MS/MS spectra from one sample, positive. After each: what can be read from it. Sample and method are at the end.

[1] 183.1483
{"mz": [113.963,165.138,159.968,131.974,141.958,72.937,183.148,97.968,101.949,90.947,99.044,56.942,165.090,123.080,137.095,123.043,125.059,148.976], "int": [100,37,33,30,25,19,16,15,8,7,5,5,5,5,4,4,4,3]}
Ion formula probably C10H19N2O+. Some main peaks are unassigned, so the spectrum may be mixed. RT 3.2 min.

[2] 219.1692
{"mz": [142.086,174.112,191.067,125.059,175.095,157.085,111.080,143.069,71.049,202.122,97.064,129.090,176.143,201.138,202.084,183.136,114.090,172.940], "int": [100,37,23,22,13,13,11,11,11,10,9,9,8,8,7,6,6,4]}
Ion formula probably C10H23N2O3+. Estimated probability 0.79. RT 3.4 min.
Peak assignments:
m/z 174.112 C8H16NO3+ loss of C2H7N
m/z 142.086 C7H12NO2+ loss of C3H11NO
m/z 129.090 C7H13O2+ loss of C3H10N2O
m/z 114.090 C6H12NO+
m/z 111.080 C7H11O+
m/z 97.064 C6H9O+
m/z 71.049 C4H7O+

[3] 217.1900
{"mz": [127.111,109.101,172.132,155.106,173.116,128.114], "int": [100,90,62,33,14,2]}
Ion formula probably C11H25N2O2+. Estimated probability 0.81. RT 3.6 min.
Peak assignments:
m/z 172.132 C9H18NO2+ loss of C2H7N
m/z 127.111 C8H15O+ loss of C3H10N2O
m/z 109.101 C8H13+

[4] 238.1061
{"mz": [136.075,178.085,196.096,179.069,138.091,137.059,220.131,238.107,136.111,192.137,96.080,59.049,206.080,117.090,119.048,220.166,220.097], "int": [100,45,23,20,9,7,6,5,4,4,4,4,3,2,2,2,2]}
Tentatively methyl (2S)-2-acetamido-3-(4-hydroxyphenyl)propanoate, COC(=O)C(Cc1ccc(O)cc1)NC(C)=O (C12H15NO4, [M+H]+). Likely class: Carboxylic acids and derivatives. Estimated probability 0.64. RT 3.7 min.
Possible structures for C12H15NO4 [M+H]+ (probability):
methyl (2S)-2-acetamido-3-(4-hydroxyphenyl)propanoate, COC(=O)C(Cc1ccc(O)cc1)NC(C)=O (64%)
other (36%)
Peak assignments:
m/z 238.107 precursor
m/z 196.096 C10H14NO3+ loss of C2H2O
m/z 179.069 C10H11O3+ loss of C2H5NO
m/z 178.085 C10H12NO2+ loss of C2H4O2
m/z 138.091 C8H12NO+
m/z 137.059 C8H9O2+
m/z 136.111 C9H14N+
m/z 136.075 C8H10NO+

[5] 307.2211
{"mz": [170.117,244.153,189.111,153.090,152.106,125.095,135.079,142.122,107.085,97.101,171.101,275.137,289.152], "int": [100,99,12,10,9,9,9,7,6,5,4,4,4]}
Low-mass fragments fit 142.122 C8H16NO+, 107.085 C8H11+. RT 3.7 min.

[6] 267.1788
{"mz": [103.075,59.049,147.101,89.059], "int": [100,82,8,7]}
Tentatively 2,5,8,11,14,17-Hexaoxaoctadecane, COCCOCCOCCOCCOCCOC (C12H26O6, [M+H]+). Likely class: Organooxygen compounds. Estimated probability 0.69. RT 3.7 min.
Possible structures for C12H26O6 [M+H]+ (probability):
2,5,8,11,14,17-Hexaoxaoctadecane, COCCOCCOCCOCCOCCOC (69%)
other (31%)
Peak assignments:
m/z 147.101 C7H15O3+
m/z 103.075 C5H11O2+
m/z 89.059 C4H9O2+
m/z 59.049 C3H7O+

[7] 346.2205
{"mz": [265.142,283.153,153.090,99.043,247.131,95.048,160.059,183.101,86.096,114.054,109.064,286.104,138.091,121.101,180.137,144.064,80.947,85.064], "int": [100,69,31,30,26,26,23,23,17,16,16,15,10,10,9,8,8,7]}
Ion formula probably C17H32NO6+. Estimated probability 0.65. RT 3.7 min.
Peak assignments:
m/z 283.153 C15H23O5+ loss of C2H9NO
m/z 265.142 C15H21O4+ loss of C2H11NO2
m/z 247.131 C15H19O3+ loss of C2H13NO3
m/z 183.101 C10H15O3+
m/z 180.137 C11H18NO+
m/z 160.059 C6H10NO4+
m/z 153.090 C9H13O2+
m/z 121.101 C9H13+
m/z 109.064 C7H9O+
m/z 99.043 C5H7O2+
m/z 95.048 C6H7O+
m/z 85.064 C5H9O+

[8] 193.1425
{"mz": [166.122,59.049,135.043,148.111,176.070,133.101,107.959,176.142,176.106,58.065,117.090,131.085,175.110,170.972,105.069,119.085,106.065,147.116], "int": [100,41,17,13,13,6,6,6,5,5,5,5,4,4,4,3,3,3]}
Ion formula C9H21O4+; adduct and structure open. This scan alone may not settle the call. Some main peaks are unassigned, so the spectrum may be mixed. RT 3.7 min.

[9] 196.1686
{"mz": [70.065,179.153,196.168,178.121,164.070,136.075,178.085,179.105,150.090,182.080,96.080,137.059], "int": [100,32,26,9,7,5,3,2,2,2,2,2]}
Ion formula probably C12H22NO+. Estimated probability 0.79. RT 3.8 min.
Peak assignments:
m/z 196.168 precursor
m/z 70.065 C4H8N+

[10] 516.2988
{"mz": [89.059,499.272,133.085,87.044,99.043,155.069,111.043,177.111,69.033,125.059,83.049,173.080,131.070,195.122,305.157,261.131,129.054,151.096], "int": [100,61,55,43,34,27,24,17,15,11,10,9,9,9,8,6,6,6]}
Ion formula probably C22H46NO12+. Estimated probability 0.69. RT 3.8 min.
Possible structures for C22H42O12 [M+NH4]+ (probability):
OCCOCCOCCOCCOC1COC2C(OCCOCCOCCOCCO)COC12 (28%)
O=C(CCCCC(=O)OCCOCCOCCOCCO)OCCOCCOCCOCCO (6%)
OCCOCCOCCOCCOCCOC1COC2C(OCCOCCOCCO)COC12 (in silico) (3%)
other (63%)
Peak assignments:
m/z 499.272 C22H43O12+ loss of NH3
m/z 261.131 C12H21O6+
m/z 195.122 C8H19O5+
m/z 177.111 C8H17O4+
m/z 173.080 C8H13O4+
m/z 155.069 C8H11O3+
m/z 151.096 C6H15O4+
m/z 133.085 C6H13O3+
m/z 131.070 C6H11O3+
m/z 129.054 C6H9O3+
m/z 125.059 C7H9O2+
m/z 111.043 C6H7O2+
m/z 99.043 C5H7O2+
m/z 89.059 C4H9O2+
m/z 87.044 C4H7O2+
m/z 83.049 C5H7O+
m/z 69.033 C4H5O+

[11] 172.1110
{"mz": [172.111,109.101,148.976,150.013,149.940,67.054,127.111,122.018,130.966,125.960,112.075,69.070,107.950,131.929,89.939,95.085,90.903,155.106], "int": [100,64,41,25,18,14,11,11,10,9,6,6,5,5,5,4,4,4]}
Ion formula probably C12H14N+. This spectrum alone may not be enough to confirm it. RT 3.8 min.

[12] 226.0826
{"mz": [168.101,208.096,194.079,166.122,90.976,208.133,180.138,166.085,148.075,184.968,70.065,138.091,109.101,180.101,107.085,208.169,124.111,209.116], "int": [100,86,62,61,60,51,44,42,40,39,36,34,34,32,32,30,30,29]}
Low-mass fragments fit 148.075 C9H10NO+, 138.091 C8H12NO+, 107.085 C8H11+, 70.065 C4H8N+. RT 3.8 min.

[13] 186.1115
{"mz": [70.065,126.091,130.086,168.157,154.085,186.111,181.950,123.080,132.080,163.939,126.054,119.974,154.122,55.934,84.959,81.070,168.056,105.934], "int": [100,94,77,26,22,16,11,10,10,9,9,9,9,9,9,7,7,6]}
C9H16NO3+; most likely C9H15NO3 as [M+H]+. No structure assigned. Estimated probability 0.85. RT 3.8 min.
Peak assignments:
m/z 186.111 precursor
m/z 154.085 C8H12NO2+ loss of CH4O
m/z 132.080 C9H10N+ loss of 3 H2O
m/z 130.086 C6H12NO2+ loss of C3H4O
m/z 126.091 C7H12NO+ loss of C2H4O2
m/z 126.054 C6H8NO2+ loss of C3H8O
m/z 123.080 C8H11O+ loss of CH5NO2
m/z 81.070 C6H9+
m/z 70.065 C4H8N+

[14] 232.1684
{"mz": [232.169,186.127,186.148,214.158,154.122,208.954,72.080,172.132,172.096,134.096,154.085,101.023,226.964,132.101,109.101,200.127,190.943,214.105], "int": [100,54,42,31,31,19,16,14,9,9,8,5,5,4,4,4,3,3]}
C15H22NO+; most likely C15H21NO as [M+H]+. No structure assigned. Estimated probability 0.83. RT 3.9 min.
Peak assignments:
m/z 232.169 precursor
m/z 214.158 C15H20N+ loss of H2O
m/z 186.127 C13H16N+ loss of C2H6O
m/z 154.122 C9H16NO+ loss of C6H6
m/z 134.096 C9H12N+ loss of C6H10O
m/z 109.101 C8H13+
m/z 72.080 C4H10N+

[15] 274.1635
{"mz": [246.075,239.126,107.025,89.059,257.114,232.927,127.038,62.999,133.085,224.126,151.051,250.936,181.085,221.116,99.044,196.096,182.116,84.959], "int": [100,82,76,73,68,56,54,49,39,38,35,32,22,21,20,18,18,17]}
C13H24NO5+; most likely C13H23NO5 as [M+H]+. No structure assigned. This scan alone may not settle the call. Estimated probability 0.91. RT 3.9 min.
Peak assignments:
m/z 239.126 C13H19O4+ loss of H2O + NH3
m/z 224.126 C12H18NO3+ loss of CH6O2
m/z 221.116 C13H17O3+ loss of 2 H2O + NH3
m/z 196.096 C10H14NO3+ loss of C3H10O2
m/z 182.116 C10H16NO2+ loss of C3H8O3
m/z 181.085 C10H13O3+ loss of C3H11NO2
m/z 133.085 C6H13O3+
m/z 127.038 C6H7O3+
m/z 99.044 C5H7O2+
m/z 89.059 C4H9O2+

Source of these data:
Source given for the study: environmental samples
Preparation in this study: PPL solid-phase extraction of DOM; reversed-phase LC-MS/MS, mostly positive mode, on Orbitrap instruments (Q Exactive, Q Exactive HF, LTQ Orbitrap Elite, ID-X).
Study design: Interlaboratory comparison of LC-MS/MS analysis of marine dissolved organic matter (PPL solid-phase extracted) and algae extracts. Several labs analysed the same sample set: seawater DOM (M), algae extract (A) and algae-DOM mixtures (A5M, A15M, A45M).
Extract: PPL solid-phase extraction
Material: algae extract
Method: laboratory 30
Dataset: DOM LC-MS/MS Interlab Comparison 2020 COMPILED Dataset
